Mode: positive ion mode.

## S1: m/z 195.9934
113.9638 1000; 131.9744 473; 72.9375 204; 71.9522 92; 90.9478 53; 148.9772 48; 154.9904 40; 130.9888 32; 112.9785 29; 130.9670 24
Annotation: Reads as inorganic or metal-containing ion. RT = 12.0 min

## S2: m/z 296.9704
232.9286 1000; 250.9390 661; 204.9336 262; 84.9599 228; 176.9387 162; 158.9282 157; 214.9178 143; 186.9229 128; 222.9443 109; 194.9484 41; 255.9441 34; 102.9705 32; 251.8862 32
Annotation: Reads as inorganic or metal-containing ion. RT = 12.0 min

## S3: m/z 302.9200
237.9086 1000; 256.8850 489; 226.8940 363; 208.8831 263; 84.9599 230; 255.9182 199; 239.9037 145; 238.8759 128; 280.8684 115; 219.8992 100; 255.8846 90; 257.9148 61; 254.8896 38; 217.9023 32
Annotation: Reads as inorganic or metal-containing ion. RT = 12.0 min

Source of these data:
Source: Rattus norvegicus
Mass spectrometer: Q Exactive
Preparation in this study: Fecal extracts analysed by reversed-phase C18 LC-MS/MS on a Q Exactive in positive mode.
Material: feces
Treatment: control diet
Setting: normal light-dark cycle
Study: ONR Primary - Rat - fecal
Tags: ONR, Stool, metabolomics, sleep, GNPS
